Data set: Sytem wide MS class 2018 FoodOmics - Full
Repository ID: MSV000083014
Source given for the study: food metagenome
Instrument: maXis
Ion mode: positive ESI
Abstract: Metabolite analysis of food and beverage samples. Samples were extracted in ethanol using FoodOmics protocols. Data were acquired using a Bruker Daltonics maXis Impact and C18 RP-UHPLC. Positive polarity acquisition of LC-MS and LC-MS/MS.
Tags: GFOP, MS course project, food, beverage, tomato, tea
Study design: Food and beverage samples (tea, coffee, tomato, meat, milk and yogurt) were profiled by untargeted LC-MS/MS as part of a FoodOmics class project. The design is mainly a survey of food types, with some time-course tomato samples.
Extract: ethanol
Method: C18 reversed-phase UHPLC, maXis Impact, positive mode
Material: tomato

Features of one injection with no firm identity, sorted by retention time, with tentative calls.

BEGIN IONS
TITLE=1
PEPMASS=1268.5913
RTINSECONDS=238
1268.5902 100 C58H94NO29+ precursor
1210.5852 35 C56H92NO27+
1208.5693 20 C56H90NO27+
1211.5879 19
1209.5730 12
1090.5435 7 C52H84NO23+
1212.5913 6
1030.5206 5 C50H80NO21+
1088.5275 3 C52H82NO23+
1091.5435 3 C56H83O21+
163.0604 3 C6H11O5+
1048.5300 3
1028.5062 3 C50H78NO21+
1046.5166 3 C50H80NO22+
145.0500 3 C6H9O4+
470.3252 2 C29H44NO4+
1108.5509 2
590.3689 2
1089.5303 2
472.3415 2 C29H46NO4+
1106.5398 2 C52H84NO24+
652.4041 2
295.1025 2 C11H19O9+
1031.5244 2
632.3813 2
410.3052 2 C27H40NO2+
1047.5203 2 C47H83O25+
325.1126 2 C12H21O10+
END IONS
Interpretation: Ion C58H94NO29+, likely [M+H]+ of C58H93NO29; structure open. (p = 0.86)

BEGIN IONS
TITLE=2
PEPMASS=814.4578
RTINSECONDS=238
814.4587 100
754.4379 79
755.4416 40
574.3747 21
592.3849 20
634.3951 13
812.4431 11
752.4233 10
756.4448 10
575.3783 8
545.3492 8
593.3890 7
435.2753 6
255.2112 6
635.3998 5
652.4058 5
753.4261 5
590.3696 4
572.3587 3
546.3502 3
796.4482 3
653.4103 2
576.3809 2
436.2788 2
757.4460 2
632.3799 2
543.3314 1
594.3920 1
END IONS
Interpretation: Precursor loses C2H4O2 to 754.4379, C6H12O6 to 634.3951.

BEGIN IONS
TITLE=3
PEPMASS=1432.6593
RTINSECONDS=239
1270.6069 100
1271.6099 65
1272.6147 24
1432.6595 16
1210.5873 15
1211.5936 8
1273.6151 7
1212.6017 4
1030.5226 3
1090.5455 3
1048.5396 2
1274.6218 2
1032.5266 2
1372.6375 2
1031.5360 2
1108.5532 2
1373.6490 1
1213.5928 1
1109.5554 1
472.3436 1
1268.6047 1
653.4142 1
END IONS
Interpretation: Precursor loses C6H10O5 to 1270.6069. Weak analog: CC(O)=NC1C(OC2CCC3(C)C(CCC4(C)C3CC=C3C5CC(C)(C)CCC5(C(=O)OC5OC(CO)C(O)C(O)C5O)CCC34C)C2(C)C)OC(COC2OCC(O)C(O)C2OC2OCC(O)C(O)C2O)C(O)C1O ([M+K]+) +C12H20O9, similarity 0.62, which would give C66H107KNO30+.

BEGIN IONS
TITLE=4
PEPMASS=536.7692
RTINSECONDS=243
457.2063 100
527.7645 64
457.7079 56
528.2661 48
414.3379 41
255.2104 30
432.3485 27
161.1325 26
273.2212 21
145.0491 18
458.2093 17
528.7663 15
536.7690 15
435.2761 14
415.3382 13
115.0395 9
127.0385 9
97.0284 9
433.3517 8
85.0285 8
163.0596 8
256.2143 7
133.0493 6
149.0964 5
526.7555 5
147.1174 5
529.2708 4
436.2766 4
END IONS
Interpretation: Small ions: 161.1325 C12H17+, 115.0395 C5H7O3+, 97.0284 C5H5O2+, 85.0285 C4H5O2+.

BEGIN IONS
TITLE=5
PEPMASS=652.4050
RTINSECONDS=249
590.3688 100 C33H52NO8+
592.3841 61 C33H54NO8+
650.3899 61
652.4042 41 C35H58NO10+ precursor
591.3710 30
572.3586 24 C33H50NO7+
253.1954 21 C19H25+
593.3888 21
543.3326 18 C32H47O7+
255.2107 15 C19H27+
574.3738 15 C33H52NO7+
632.3791 14
545.3467 9 C32H49O7+
634.3947 9 C35H56NO9+
435.2741 9 C25H39O6+
573.3604 8
271.2058 7 C19H27O+
544.3353 6
575.3765 6
433.2568 5
165.0907 5 C10H13O2+
121.0645 5 C8H9O+
254.1986 5
594.3900 5
161.0952 4 C11H13O+
633.3828 4
546.3516 4
256.2146 4
END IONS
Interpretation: Ion C35H58NO10+, likely [M+H]+ of C35H57NO10; structure open. A better scan would help confirm this. (p = 0.81).
Candidates for C35H57NO10 [M+H]+, with the chance of each: 0.15 CC(=O)OC1CC(CO)CNC12OC1CC3C4CCC5CC(OC6OC(CO)C(O)C(O)C6O)CCC5(C)C4CCC3(C)C1C2C (in silico) | 0.85 something else

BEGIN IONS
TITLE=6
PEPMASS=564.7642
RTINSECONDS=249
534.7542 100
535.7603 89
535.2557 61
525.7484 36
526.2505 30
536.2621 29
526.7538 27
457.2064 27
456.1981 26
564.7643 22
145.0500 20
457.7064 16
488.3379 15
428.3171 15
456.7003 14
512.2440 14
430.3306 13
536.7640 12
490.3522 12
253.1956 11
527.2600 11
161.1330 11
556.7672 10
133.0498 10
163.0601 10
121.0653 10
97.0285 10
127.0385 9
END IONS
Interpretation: Precursor loses CH2O to 534.7542. Small ions: 163.0601 C6H11O5+, 161.1330 C12H17+, 133.0498 C5H9O4+, 121.0653 C8H9O+, 97.0285 C5H5O2+.

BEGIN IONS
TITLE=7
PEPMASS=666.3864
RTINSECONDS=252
606.3646 100 C33H52NO9+
666.3849 57 C35H56NO11+ precursor
255.2109 44 C19H27+
607.3674 41
435.2747 28 C25H39O6+
273.2215 15 C19H29O+
648.3737 14 C35H54NO10+
210.1133 11 C11H16NO3+
577.3376 9 C32H49O9+
436.2788 9
196.0968 8 C10H14NO3+
256.2128 8
161.1316 8 C12H17+
608.3665 7
588.3541 7 C33H50NO8+
649.3782 6
592.3856 6 C33H54NO8+
179.0709 6 C10H11O3+
590.3673 5 C33H52NO8+
192.1020 4 C11H14NO2+
650.3865 4
193.0867 4 C11H13O3+
507.3296 4
147.1163 4
170.0807 4
578.3408 4
274.2202 3
519.3350 3
END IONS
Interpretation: Ion formula probably C35H56NO11+. (p = 0.59).
Candidates for C35H55NO11 [M+H]+, with the chance of each: 0.11 CC(=O)OC1CC(C(=O)O)CNC12OC1CC3C4CCC5CC(OC6OC(CO)C(O)C(O)C6O)CCC5(C)C4CCC3(C)C1C2C (in silico) | 0.89 something else

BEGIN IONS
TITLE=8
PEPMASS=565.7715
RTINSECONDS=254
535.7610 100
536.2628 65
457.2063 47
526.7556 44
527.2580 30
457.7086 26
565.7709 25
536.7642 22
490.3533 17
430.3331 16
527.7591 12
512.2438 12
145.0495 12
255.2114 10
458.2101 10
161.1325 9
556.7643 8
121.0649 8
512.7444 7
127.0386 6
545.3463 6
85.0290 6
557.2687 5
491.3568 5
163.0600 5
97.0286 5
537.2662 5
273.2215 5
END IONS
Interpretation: Precursor loses CH2O to 535.7610. Small ions: 161.1325 C12H17+, 145.0495 C6H9O4+, 127.0386 C6H7O3+, 121.0649 C8H9O+, 97.0286 C5H5O2+, 85.0290 C4H5O2+.

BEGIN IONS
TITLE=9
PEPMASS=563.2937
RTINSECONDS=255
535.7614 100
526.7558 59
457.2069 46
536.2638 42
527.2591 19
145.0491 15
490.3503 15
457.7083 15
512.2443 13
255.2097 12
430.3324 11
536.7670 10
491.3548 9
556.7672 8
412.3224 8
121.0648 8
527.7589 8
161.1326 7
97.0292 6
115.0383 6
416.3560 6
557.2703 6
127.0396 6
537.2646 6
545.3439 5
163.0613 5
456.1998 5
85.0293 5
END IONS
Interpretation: Small ions: 161.1326 C12H17+, 127.0396 C6H7O3+, 121.0648 C8H9O+.

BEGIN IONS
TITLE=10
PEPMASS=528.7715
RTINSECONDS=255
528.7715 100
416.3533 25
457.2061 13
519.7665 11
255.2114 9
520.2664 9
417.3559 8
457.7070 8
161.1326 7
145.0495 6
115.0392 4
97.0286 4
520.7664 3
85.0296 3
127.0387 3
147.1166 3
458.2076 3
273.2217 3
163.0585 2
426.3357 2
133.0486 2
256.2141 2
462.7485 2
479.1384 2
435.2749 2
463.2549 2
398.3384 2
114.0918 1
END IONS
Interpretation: Small ions: 161.1326 C12H17+, 147.1166 C11H15+, 127.0387 C6H7O3+, 115.0392 C5H7O3+, 114.0918 C6H12NO+, 97.0286 C5H5O2+.

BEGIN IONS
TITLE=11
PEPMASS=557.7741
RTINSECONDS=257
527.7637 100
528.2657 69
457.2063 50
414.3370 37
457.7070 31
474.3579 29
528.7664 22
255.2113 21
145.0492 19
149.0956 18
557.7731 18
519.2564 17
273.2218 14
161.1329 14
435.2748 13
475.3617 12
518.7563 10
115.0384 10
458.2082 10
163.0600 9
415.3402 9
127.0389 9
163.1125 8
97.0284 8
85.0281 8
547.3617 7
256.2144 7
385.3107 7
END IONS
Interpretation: Precursor loses CH2O to 527.7637. Small ions: 161.1329 C12H17+, 127.0389 C6H7O3+, 97.0284 C5H5O2+, 85.0281 C4H5O2+.

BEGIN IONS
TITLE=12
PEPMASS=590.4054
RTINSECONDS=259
590.4053 100 C34H56NO7+ precursor
255.2115 32 C19H27+
574.3735 27 C33H52NO7+
588.3887 24
435.2736 17 C25H39O6+
140.1069 15 C8H14NO+
570.3781 12
572.3936 9 C34H54NO6+
161.1332 7 C12H17+
256.2141 6
311.0822 6
576.3853 5
575.3741 5
573.3981 5
147.1162 4 C11H15+
273.2228 4
136.1116 4 C9H14N+
571.3818 3
436.2754 3
253.1953 2 C19H25+
127.0401 2
145.1017 2 C11H13+
138.1280 1 C9H16N+
546.3763 1
134.0973 1 C9H12N+
91.0397 1
162.1357 1
173.1334 1
END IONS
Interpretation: Ion C34H56NO7+, likely [M+H]+ of C34H55NO7; structure open. (p = 0.78)

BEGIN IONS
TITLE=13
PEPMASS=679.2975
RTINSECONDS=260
490.1979 100 C27H28N3O6+
337.1188 95 C19H17N2O4+
522.2239 50 C28H32N3O7+
464.2181 48 C26H30N3O5+
491.2015 41
325.1186 40 C18H17N2O4+
166.0864 33 C9H12NO2+
647.2717 31 C34H39N4O9+
338.1216 23
204.0654 22 C11H10NO3+
523.2275 21
315.1349 18 C17H19N2O4+
299.1391 16 C17H19N2O3+
465.2216 16
462.2031 16 C26H28N3O5+
648.2753 13
369.1452 12 C20H21N2O5+
492.2086 12 C24H32N2O9+•
357.1445 12 C19H21N2O5+
297.1236 12 C17H17N2O3+
450.2020 10 C25H28N3O5+
679.2975 10 C35H43N4O10+ precursor
326.1234 9
629.2609 9 C34H37N4O8+
611.2500 9 C34H35N4O7+
463.2061 7
339.1313 6
449.1951 6 C27H29O6+
END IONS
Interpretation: Tentatively Hv-NCC-1, COC(=O)C1C(=O)c2c([nH]c(Cc3[nH]c(C=O)c(C)c3CCO)c2C)C1c1[nH]c(CC2NC(=O)C(C(O)CO)=C2C)c(C)c1CCC(=O)O (C35H42N4O10, [M+H]+). Likely class: Tetrapyrroles and derivatives. (p = 0.69).
Candidates for C35H42N4O10 [M+H]+, with the chance of each: 0.69 Hv-NCC-1, COC(=O)C1C(=O)c2c([nH]c(Cc3[nH]c(C=O)c(C)c3CCO)c2C)C1c1[nH]c(CC2NC(=O)C(C(O)CO)=C2C)c(C)c1CCC(=O)O | 0.31 something else

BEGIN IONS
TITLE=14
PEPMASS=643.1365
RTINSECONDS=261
333.0637 100
334.0665 16
323.0918 14
460.1760 12 C20H26N7O4S+
201.0552 7
486.1562 5 C21H24N7O5S+
335.0636 5
461.1789 4
297.1130 3
324.0930 2
121.0642 2
640.3085 2
282.0892 2
488.1740 2
351.0890 1
291.0661 1
218.0813 1
265.0841 1
END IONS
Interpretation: Ion formula probably C24H28N8NaO8S2+. (p = 0.79)

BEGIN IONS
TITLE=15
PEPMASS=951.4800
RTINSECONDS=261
429.2994 100 C27H41O4+
411.2893 44 C27H39O3+
430.3037 38
139.1107 36
333.0626 29
412.2917 18
393.2771 14
447.3119 12 C27H43O5+
491.3543 9
431.3265 9
394.2893 8
492.3605 8
490.3495 7
273.1883 7
591.3528 7 C33H51O9+
291.1949 5 C18H27O3+
522.2253 5
717.2477 5 C28H45O21+
85.0281 5 C4H5O2+
140.1161 4
679.3044 4 C27H51O19+
432.3422 4
369.2838 4
448.3159 4
255.1782 4
473.3510 4
464.2138 3
147.0471 3
END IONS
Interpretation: Ion C45H75O21+, likely [M+H]+ of C45H74O21; structure open. (p = 0.78)

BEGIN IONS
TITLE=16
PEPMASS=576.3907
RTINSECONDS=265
576.3906 100 C33H54NO7+ precursor
253.1945 10 C19H25+
558.3787 7 C33H52NO6+
574.3780 4
271.2074 4
559.3820 3
254.1997 2
157.1010 2 C12H13+
433.2566 2
147.1176 2 C11H15+
159.1173 1 C12H15+
255.2093 1
126.1275 1 C8H16N+
177.0533 1
114.0914 1 C6H12NO+
145.0493 1 C6H9O4+
251.1805 1 C19H23+
215.1784 1
314.1384 1 C18H20NO4+
560.3939 1
396.3254 1 C27H42NO+
434.2601 1
133.0992 1
109.1004 1 C8H13+
197.1298 1
124.1131 1 C8H14N+
131.0857 1 C10H11+
143.0858 1 C11H11+
END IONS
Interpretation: Tentatively 3beta-{O-glucopyranosyloxy}-22alphaN-spirosol-5-ene, CC1CCC2(NC1)OC1CC3C4CC=C5CC(OC6OC(CO)C(O)C(O)C6O)CCC5(C)C4CCC3(C)C1C2C or a related isomer (C33H53NO7, [M+H]+). Likely class: Steroids and steroid derivatives. (p = 0.54).
Candidates for C33H53NO7 [M+H]+, with the chance of each: 0.54 3beta-{O-glucopyranosyloxy}-22alphaN-spirosol-5-ene, CC1CCC2(NC1)OC1CC3C4CC=C5CC(OC6OC(CO)C(O)C(O)C6O)CCC5(C)C4CCC3(C)C1C2C | 0.46 something else

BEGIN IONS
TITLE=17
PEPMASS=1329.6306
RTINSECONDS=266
417.3369 100 C27H45O3+
415.3209 46 C27H43O3+
579.3889 34
418.3400 29
295.1032 23 C11H19O9+
163.0600 21 C6H11O5+
325.1131 15 C12H21O10+
416.3239 15
399.3255 14 C27H43O2+
577.3742 14
580.3926 13
145.0497 13 C6H9O4+
397.3100 11 C27H41O2+
259.0816 8 C11H15O7+
133.0494 7 C5H9O4+
273.2221 5 C19H29O+
578.3776 5
419.3433 4
457.1558 4 C17H29O14+
115.0387 4 C5H7O3+
400.3287 4
127.0399 4
241.0711 4
398.3117 4
711.4305 3
296.1051 3
581.3979 3
741.4363 3
END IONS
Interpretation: Ion formula probably C61H101O31+. (p = 0.53)

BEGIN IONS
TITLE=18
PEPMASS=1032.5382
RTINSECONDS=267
1032.5382 100 C50H82NO21+ precursor
414.3375 10 C27H44NO2+
396.3267 6 C27H42NO+
576.3904 5 C33H54NO7+
415.3407 3
253.1954 2 C19H25+
577.3935 2
397.3299 2
145.0495 2 C6H9O4+
163.0603 1 C6H11O5+
271.2066 1 C19H27O+
295.1029 1 C11H19O9+
325.1134 1 C12H21O10+
900.4980 1 C45H74NO17+
133.0494 1 C5H9O4+
870.4871 1 C44H72NO16+
115.0392 1 C5H7O3+
254.1991 1
END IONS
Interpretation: Tentatively CC1CC(O)C2C(C)C3C(CC4C5CC=C6CC(OC7OC(CO)C(OC8OC(CO)C(O)C(OC9OCC(O)C(O)C9O)C8OC8OC(CO)C(O)C(O)C8O)C(O)C7O)CCC6(C)C5CCC43C)N2C1 or a related isomer (C50H81NO21, [M+H]+). (p = 0.52).
Candidates for C50H81NO21 [M+H]+, with the chance of each: 0.29 Dehydrotomatine, CC1CCC2(NC1)OC1CC3C4CC=C5CC(OC6OC(CO)C(OC7OC(CO)C(O)C(OC8OCC(O)C(O)C8O)C7OC7OC(CO)C(O)C(O)C7O)C(O)C6O)CCC5(C)C4CCC3(C)C1C2C | 0.09 CC1CCC2(C)C(=NC1)OC1CC3C4CCC5CC(OC6OC(CO)C(OC7OC(CO)C(O)C(OC8OCC(O)C(O)C8O)C7OC7OC(CO)C(O)C(O)C7O)C(O)C6O)CCC5(C)C4CCC3(C)C12 | 0.06 CC1CC(O)C2C(C)C3C(CC4C5CC=C6CC(OC7OC(CO)C(OC8OC(CO)C(O)C(OC9OCC(O)C(O)C9O)C8OC8OC(CO)C(O)C(O)C8O)C(O)C7O)CCC6(C)C5CCC43C)N2C1 | 0.56 something else

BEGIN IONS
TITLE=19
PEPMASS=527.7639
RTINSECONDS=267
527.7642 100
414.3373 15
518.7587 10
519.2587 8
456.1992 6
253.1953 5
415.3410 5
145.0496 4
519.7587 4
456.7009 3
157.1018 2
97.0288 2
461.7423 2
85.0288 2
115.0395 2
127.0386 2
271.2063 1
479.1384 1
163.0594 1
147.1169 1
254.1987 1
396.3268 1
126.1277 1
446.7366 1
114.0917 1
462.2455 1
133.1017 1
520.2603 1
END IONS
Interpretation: Small ions: 157.1018 C12H13+, 147.1169 C11H15+, 145.0496 C6H9O4+, 133.1017 C10H13+, 126.1277 C8H16N+, 115.0395 C5H7O3+, 114.0917 C6H12NO+, 97.0288 C5H5O2+, 85.0288 C4H5O2+.
